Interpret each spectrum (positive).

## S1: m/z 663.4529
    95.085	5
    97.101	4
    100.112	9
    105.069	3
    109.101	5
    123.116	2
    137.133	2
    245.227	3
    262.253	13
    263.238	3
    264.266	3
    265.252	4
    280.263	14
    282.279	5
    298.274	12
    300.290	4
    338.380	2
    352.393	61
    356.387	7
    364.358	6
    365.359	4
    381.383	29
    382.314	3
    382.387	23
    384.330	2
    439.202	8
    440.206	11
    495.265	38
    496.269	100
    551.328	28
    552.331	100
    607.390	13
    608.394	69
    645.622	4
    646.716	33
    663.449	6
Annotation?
The ion is C42H64O4P+. Elutes at 32.7 min.

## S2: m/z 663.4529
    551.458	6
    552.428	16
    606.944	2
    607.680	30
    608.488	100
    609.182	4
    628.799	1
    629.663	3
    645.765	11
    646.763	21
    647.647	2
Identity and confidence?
The ion is C42H64O4P+. A better scan would help confirm this. Some main peaks are unassigned, so the spectrum may be mixed. Elutes at 32.7 min.

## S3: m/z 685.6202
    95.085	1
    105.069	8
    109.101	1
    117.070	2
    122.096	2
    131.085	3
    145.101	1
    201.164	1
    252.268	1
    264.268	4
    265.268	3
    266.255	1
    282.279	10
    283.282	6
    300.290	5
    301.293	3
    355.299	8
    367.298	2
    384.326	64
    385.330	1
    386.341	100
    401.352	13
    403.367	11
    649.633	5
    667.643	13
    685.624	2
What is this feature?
Tentative composition C44H81N2O3+. Elutes at 32.7 min.
Peaks:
685.624: C44H81N2O3+ (precursor)
403.367: C26H47N2O+
401.352: C26H45N2O+
386.341: C26H44NO+
384.326: C26H42NO+
355.299: C25H39O+
300.290: C18H38NO2+
282.279: C18H36NO+
105.069: C8H9+
Candidates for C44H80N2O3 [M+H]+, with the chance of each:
15% CCCCCCCCCCCCCCCCCC(=O)NCc1cccc(CNC(=O)CCCCCCCCCCC(O)CCCCCC)c1
4% CCCCCCCCCCCCCCCCCC(=O)NCc1ccc(CNC(=O)CCCCCCCCCCC(O)CCCCCC)cc1 (in silico)
81% none of these

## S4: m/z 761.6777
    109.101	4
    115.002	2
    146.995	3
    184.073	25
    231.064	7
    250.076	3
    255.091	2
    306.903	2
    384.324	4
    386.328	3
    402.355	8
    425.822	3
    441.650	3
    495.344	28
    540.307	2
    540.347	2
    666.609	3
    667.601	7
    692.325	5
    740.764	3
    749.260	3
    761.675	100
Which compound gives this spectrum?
Fragments with one fitting formula: 115.002 C4H3O4+, 109.101 C8H13+. Elutes at 32.7 min.

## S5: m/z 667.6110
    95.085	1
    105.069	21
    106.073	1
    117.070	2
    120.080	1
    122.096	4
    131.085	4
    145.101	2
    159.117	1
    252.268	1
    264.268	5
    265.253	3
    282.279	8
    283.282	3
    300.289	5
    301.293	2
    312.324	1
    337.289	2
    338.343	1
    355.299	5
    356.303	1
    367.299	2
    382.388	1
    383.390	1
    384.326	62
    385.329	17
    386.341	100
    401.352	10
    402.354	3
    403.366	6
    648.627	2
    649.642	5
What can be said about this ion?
Likely formula C44H78N2O2 ([M+H]+, ion C44H79N2O2+). Elutes at 32.8 min.
Peaks:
403.366: C26H47N2O+
401.352: C26H45N2O+
386.341: C26H44NO+
384.326: C26H42NO+
355.299: C25H39O+
300.289: C18H38NO2+
282.279: C18H36NO+
264.268: C18H34N+
131.085: C10H11+
122.096: C8H12N+
105.069: C8H9+
Candidates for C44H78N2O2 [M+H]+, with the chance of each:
11% CCCCCCCCC=CCCCCCCCC(=O)NCc1cccc(CNC(=O)CCCCCCCCCCCCCCCCC)c1 (in silico)
6% CCCCCCCCC=CCCCCCCCC(=O)NCc1ccc(CNC(=O)CCCCCCCCCCCCCCCCC)cc1 (in silico)
83% none of these

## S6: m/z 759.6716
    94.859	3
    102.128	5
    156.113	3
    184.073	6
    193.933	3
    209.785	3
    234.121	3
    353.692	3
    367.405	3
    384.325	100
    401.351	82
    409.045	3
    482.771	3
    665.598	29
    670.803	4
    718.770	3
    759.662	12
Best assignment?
Candidate ion formulas, none certain: C44H92N2O5P+, score 0.24. Fragments with one fitting formula: 102.128 C6H16N+. Elutes at 32.8 min.

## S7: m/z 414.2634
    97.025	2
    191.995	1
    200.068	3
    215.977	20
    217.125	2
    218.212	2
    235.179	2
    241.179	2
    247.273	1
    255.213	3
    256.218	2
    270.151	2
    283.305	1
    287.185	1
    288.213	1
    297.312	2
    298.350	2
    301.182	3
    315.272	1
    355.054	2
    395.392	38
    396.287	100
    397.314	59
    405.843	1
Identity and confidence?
The ion is C25H36NO4+. A better scan would help confirm this. Some main peaks are unassigned, so the spectrum may be mixed. Elutes at 32.8 min.

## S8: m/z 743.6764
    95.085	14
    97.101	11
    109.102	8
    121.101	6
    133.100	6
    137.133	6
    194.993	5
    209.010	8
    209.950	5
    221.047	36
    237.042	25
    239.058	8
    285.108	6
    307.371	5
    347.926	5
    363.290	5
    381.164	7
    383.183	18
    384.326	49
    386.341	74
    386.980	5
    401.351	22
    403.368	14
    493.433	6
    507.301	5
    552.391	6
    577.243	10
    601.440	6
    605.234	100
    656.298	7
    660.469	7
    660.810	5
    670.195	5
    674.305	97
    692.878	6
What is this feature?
Fragments with one fitting formula: 121.101 C9H13+, 97.101 C7H13+, 95.085 C7H11+. Elutes at 32.8 min.

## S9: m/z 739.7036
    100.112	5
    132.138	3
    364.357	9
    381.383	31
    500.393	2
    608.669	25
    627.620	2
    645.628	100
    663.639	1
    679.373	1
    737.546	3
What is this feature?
Candidate ion formulas, none certain: C49H91N2O2+, score 0.68. If C49H91N2O2+: fragments: 645.628 C42H81N2O2+, 608.669 C41H86NO+, 381.383 C24H49N2O+, 364.357 C24H46NO+, 100.112 C6H14N+. Elutes at 32.8 min.

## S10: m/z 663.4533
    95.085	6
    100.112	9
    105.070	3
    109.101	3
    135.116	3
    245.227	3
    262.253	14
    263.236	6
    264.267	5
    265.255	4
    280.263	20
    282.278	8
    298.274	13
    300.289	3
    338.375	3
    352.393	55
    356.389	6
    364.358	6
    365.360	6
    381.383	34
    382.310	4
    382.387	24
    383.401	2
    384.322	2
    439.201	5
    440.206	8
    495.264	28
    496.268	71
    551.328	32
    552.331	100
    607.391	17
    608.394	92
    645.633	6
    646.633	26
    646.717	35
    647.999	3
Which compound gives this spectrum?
The ion is C42H64O4P+. Some main peaks are unassigned, so the spectrum may be mixed. Elutes at 32.9 min.

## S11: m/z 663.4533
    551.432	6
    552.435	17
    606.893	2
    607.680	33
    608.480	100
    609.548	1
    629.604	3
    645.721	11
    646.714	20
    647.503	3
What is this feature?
The ion is C42H64O4P+. A better scan would help confirm this. Elutes at 32.9 min.

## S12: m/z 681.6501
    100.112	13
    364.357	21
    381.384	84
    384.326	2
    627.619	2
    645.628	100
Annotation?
Tentatively CCCCCCC(O)CCCCCCCCCCC(=O)NCCCCCCNC(=O)CCCCCCCCCCC(O)CCCCCC or a related isomer (C42H84N2O4, [M+H]+). Class: Fatty Acyls. Elutes at 32.9 min.
Peaks:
645.628: C42H81N2O2+ (loss of 2 H2O)
381.384: C24H49N2O+
364.357: C24H46NO+
100.112: C6H14N+
Candidates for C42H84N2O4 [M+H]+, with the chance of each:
58% CCCCCCC(O)CCCCCCCCCCC(=O)NCCCCCCNC(=O)CCCCCCCCCCC(O)CCCCCC
42% none of these

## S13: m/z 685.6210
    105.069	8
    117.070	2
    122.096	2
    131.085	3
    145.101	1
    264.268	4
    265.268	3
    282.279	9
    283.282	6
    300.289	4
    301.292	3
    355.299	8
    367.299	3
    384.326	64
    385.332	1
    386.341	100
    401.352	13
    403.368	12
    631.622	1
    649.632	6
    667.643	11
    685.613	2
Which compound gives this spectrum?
Tentative composition C44H81N2O3+. Elutes at 32.9 min.
Peaks:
403.368: C26H47N2O+
401.352: C26H45N2O+
386.341: C26H44NO+
384.326: C26H42NO+
355.299: C25H39O+
300.289: C18H38NO2+
282.279: C18H36NO+
264.268: C18H34N+
105.069: C8H9+
Candidates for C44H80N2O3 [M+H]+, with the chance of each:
15% CCCCCCCCCCCCCCCCCC(=O)NCc1cccc(CNC(=O)CCCCCCCCCCC(O)CCCCCC)c1
4% CCCCCCCCCCCCCCCCCC(=O)NCc1ccc(CNC(=O)CCCCCCCCCCC(O)CCCCCC)cc1 (in silico)
81% none of these

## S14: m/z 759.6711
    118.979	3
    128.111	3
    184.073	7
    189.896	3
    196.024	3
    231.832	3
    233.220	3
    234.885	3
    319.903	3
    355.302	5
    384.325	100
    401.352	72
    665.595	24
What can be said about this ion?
Candidate ion formulas, none certain: C44H92N2O5P+, score 0.28. Elutes at 33.0 min.

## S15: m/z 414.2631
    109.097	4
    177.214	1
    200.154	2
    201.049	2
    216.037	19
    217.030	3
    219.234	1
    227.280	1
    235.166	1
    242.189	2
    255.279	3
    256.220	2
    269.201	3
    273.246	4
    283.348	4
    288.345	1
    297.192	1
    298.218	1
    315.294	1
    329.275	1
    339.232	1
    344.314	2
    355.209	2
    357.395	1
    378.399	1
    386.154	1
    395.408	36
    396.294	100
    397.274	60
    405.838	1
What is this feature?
The ion is C25H36NO4+. A better scan would help confirm this. Some main peaks are unassigned, so the spectrum may be mixed. Elutes at 33.0 min.

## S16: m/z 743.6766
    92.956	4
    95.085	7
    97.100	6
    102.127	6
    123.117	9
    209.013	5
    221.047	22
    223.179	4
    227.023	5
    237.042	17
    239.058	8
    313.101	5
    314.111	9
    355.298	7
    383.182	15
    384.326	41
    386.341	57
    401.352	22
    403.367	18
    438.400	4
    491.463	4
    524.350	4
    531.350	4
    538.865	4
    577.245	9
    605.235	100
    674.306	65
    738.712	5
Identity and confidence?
Tentative composition C49H88N2NaO+. A better scan would help confirm this. Elutes at 33.0 min.

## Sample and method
Source given for the study: soil microbial community
Acquired on: LTQ Orbitrap Velos Pro
Preparation in this study: Soil extracted with MPLEx (chloroform/methanol/water); lipid layer analysed by reversed-phase LC-MS/MS (CSH C18, 34 min gradient) on an LTQ Orbitrap Velos Pro, positive mode, HCD and CID.
This injection: time: 10 min after wet-up; material: arid grassland soil; treatment: rewetting with water to 19% gravimetric water; method: LC-MS/MS positive mode, reversed-phase lipidomics
Dataset: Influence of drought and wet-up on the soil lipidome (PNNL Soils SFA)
Tags: soil lipidomics, drought, wet-up
MassIVE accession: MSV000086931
